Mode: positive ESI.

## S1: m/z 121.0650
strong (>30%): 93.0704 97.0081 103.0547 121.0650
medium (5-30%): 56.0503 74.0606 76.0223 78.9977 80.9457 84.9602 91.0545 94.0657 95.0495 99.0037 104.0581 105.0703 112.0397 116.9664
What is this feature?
Losses from the precursor: H2O to 103.0547, CO to 93.0704, CH2O to 91.0545. The ion is C8H9O+. Retention time: 0.8 min.

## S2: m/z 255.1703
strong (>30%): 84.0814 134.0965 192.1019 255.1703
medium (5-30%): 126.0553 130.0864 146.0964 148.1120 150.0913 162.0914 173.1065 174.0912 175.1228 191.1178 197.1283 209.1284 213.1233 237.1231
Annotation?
Losses from the precursor: C3H6 to 213.1233, C2H6O to 209.1284. Best ion formula, uncertain: C13H23N2O3+. This scan alone may not settle the call. Confidence 0.81. Retention time: 0.8 min.

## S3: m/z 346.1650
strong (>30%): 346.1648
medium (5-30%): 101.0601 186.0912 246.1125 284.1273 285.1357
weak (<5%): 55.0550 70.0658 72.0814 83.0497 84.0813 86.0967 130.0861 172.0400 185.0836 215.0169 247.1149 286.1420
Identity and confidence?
Low-mass fragments fit 130.0861 C6H12NO2+, 101.0601 C5H9O2+, 84.0813 C5H10N+, 83.0497 C5H7O+, 70.0658 C4H8N+. Ranked ion formulas (unconfirmed): C19H24NO5+ (75% of fragment height). Retention time: 0.8 min.

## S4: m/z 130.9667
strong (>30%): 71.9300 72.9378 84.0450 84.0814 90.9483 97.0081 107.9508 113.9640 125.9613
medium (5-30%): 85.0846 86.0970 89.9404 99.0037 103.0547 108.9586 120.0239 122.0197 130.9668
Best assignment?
Likely inorganic or metal-containing ion. Confidence 0.80. Retention time: 0.8 min.

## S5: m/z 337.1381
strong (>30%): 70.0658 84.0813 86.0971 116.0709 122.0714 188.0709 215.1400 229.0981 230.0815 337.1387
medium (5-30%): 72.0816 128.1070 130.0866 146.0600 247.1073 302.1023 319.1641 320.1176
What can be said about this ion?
Losses from the precursor: H2O + NH3 to 302.1023. Low-mass fragments fit 122.0714 C6H8N3+, 116.0709 C5H10NO2+, 86.0971 C5H12N+, 84.0813 C5H10N+, 70.0658 C4H8N+. Possible markers: 86.0971 (leucine or isoleucine immonium), 84.0813 (lysine or pipecolate immonium), 70.0658 (proline immonium). Retention time: 0.8 min.

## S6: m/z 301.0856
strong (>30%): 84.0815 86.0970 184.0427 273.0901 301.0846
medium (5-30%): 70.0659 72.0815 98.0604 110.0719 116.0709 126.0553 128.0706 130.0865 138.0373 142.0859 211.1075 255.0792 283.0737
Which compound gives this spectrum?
Ion C12H17N2O5S+, likely [M+H]+ of C12H16N2O5S; structure open. Confidence 0.75. Retention time: 0.8 min.

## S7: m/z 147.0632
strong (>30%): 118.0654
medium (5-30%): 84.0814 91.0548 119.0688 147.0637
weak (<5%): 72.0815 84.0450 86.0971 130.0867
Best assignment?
Not annotated. Retention time: 0.8 min.

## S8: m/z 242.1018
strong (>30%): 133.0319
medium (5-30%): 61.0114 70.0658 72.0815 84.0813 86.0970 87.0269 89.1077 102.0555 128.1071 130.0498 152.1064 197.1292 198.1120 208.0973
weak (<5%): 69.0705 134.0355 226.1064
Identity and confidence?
Losses from the precursor: CO2 to 198.1120. Best ion formula, uncertain: C11H16NO5+. Retention time: 0.8 min.

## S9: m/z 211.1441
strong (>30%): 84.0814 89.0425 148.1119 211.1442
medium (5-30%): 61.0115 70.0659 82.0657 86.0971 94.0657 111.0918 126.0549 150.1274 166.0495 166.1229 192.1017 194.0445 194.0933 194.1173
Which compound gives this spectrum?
Losses from the precursor: NH3 to 194.1173, CH3NO to 166.1229. The ion is C11H19N2O2+. Confidence 0.98. Retention time: 0.9 min.

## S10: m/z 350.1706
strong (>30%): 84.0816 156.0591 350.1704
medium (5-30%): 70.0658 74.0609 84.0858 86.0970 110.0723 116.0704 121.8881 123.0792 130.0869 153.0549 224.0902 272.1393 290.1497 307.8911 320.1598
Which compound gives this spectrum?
Losses from the precursor: C2H4O2 to 290.1497. Low-mass fragments fit 153.0549 C8H9O3+, 130.0869 C6H12NO2+, 116.0704 C5H10NO2+, 86.0970 C5H12N+, 70.0658 C4H8N+. Possible markers: 86.0970 (leucine or isoleucine immonium), 70.0658 (proline immonium). Retention time: 0.9 min.

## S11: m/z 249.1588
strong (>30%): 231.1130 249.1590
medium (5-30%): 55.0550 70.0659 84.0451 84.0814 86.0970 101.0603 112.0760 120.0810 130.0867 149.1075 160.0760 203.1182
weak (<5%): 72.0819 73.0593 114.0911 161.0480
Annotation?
Losses from the precursor: C2H6O to 203.1182. Low-mass fragments fit 149.1075 C9H13N2+, 112.0760 C6H10NO+, 101.0603 C5H9O2+, 84.0814 C5H10N+, 70.0659 C4H8N+. Possible markers: 84.0814 (lysine or pipecolate immonium), 70.0659 (proline immonium). Retention time: 0.9 min.

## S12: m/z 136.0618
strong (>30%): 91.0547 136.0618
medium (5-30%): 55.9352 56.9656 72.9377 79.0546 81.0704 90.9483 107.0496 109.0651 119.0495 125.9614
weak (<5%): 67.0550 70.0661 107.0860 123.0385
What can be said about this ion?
The ion is C5H6N5+. This scan alone may not settle the call. Much of the strong signal is not assigned to this ion. Retention time: 0.9 min.

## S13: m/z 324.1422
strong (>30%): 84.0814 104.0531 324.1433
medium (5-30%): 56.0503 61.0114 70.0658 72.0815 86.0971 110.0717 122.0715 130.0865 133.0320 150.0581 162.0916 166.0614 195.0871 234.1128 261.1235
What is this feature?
Low-mass fragments fit 122.0715 C6H8N3+, 86.0971 C5H12N+, 84.0814 C5H10N+, 72.0815 C4H10N+, 70.0658 C4H8N+. Possible markers: 86.0971 (leucine or isoleucine immonium), 84.0814 (lysine or pipecolate immonium), 70.0658 (proline immonium). Retention time: 0.9 min.

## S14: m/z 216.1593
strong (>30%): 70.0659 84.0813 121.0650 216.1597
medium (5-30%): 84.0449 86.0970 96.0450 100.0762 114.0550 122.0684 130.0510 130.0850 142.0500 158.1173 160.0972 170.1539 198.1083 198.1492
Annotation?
Losses from the precursor: H2O to 198.1492, CH2O2 to 170.1539, C4H8 to 160.0972. Ion C11H22NO3+, likely [M+H]+ of C11H21NO3; structure open. Confidence 0.82. Retention time: 0.9 min.
Candidates for C11H21NO3 [M+H]+, with the chance of each: CC(=O)CC(C)NC(CC(C)C)C(=O)O: 0.07; CCC=CCCCNC(C(=O)O)C(C)O: 0.05; CCC(C)C(NC(C)CC(C)=O)C(=O)O: 0.03; something else: 0.85

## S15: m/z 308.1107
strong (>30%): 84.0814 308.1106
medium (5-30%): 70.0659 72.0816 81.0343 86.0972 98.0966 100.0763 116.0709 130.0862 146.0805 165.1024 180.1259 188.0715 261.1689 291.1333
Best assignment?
Best ion formula, uncertain: C13H19NNaO6+. This ion alone may not settle the call. Confidence 0.55. Retention time: 0.9 min.

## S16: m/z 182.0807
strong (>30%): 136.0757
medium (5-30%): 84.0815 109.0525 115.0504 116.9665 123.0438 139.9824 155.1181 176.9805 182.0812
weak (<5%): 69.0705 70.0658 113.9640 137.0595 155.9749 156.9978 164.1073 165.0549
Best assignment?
Losses from the precursor: CH2O2 to 136.0757. Likely 2-(4-hydroxyanilino)propanoic acid, CC(Nc1ccc(O)cc1)C(=O)O (C9H11NO3, [M+H]+). Class: Carboxylic acids and derivatives. Confidence 0.72. Retention time: 0.9 min.
Candidates for C9H11NO3 [M+H]+, with the chance of each: 2-(4-hydroxyanilino)propanoic acid, CC(Nc1ccc(O)cc1)C(=O)O: 0.72; something else: 0.28

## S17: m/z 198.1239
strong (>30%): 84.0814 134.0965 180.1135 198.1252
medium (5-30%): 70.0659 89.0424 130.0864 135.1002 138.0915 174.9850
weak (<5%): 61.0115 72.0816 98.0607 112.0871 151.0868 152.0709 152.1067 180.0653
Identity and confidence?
Losses from the precursor: H2O to 180.1135. Ion C9H16N3O2+, likely [M+H]+ of C9H15N3O2; structure open. Retention time: 0.9 min.

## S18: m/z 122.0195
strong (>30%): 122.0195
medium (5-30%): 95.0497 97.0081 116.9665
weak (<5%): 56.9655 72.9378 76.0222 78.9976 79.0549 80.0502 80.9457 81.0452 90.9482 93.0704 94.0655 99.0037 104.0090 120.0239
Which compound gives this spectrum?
No annotation. Retention time: 0.9 min.

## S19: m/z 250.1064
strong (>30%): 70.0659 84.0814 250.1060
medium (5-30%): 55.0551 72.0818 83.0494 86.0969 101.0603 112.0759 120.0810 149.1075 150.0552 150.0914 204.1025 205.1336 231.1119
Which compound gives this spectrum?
Losses from the precursor: CH2O2 to 204.1025. Low-mass fragments fit 120.0810 C8H10N+, 112.0759 C6H10NO+, 101.0603 C5H9O2+, 84.0814 C5H10N+, 70.0659 C4H8N+. Possible markers: 120.0810 (phenylalanine immonium), 84.0814 (lysine or pipecolate immonium), 70.0659 (proline immonium). Retention time: 0.9 min.

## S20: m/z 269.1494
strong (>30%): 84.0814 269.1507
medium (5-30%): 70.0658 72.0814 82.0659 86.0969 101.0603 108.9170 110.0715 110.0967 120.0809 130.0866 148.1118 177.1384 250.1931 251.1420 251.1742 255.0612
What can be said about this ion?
Best ion formula, uncertain: C13H21N2O4+. This ion alone may not settle the call. Confidence 0.59. Retention time: 0.9 min.

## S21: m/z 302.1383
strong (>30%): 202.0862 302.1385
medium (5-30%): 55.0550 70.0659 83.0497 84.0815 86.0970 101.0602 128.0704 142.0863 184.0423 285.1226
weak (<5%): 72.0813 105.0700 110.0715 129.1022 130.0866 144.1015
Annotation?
Best ion formula, uncertain: C17H20NO4+. The call may need more than this one scan. Confidence 0.80. Retention time: 1.0 min.
Candidates for C17H19NO4 [M+H]+, with the chance of each: CC(=O)C(=Cc1ccc2c(c1)OCO2)C(=O)N1CCCCC1 (in silico): 0.11; something else: 0.89

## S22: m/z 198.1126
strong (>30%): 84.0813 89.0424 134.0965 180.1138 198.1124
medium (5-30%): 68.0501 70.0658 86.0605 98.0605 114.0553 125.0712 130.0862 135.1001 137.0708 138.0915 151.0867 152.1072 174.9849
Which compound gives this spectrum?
Losses from the precursor: CH2O2 to 152.1072, C2H4O2 to 138.0915, CH2O2 + H2O to 134.0965. Best ion formula, uncertain: C10H16NO3+. Confidence 0.66. Retention time: 1.0 min.

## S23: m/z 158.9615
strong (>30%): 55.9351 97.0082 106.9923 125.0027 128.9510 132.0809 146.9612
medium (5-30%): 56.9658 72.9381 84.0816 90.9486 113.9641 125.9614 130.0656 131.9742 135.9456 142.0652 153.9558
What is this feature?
Probably not a sample metabolite as such: iron adduct ion, FeC3H5NO3+. Confidence 0.96. Retention time: 1.0 min.

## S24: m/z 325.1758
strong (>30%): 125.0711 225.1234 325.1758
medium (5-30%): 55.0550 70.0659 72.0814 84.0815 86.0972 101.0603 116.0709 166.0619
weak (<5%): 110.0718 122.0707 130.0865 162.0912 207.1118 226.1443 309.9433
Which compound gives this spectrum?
Best ion formula, uncertain: C16H25N2O5+. The call may need more than this one scan. Confidence 0.74. Retention time: 1.0 min.

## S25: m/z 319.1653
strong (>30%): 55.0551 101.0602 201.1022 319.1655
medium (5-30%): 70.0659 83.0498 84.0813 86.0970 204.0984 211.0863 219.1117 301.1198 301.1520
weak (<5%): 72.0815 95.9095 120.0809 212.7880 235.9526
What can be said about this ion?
Low-mass fragments fit 101.0602 C5H9O2+, 86.0970 C5H12N+, 84.0813 C5H10N+, 83.0498 C5H7O+, 70.0659 C4H8N+. Possible markers: 86.0970 (leucine or isoleucine immonium), 84.0813 (lysine or pipecolate immonium), 70.0659 (proline immonium). Retention time: 1.0 min.

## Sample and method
Sample origin: Rattus norvegicus
Acquired on: Q Exactive
Study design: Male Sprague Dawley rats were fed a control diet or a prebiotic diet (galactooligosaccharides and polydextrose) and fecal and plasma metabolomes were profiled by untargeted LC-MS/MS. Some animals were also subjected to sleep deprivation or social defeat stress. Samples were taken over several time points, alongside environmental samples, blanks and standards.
Time: time point 1
Extract: methanol-water methanol-water (1:1)
Material: feces
Treatment: prebiotic diet (GOS and polydextrose)
Latitude and longitude as deposited: 42.06 N, 87.67 W
Method: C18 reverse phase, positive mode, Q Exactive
Strain: Sprague Dawley
Project: ONR Primary - Stool and Plasma
Keywords: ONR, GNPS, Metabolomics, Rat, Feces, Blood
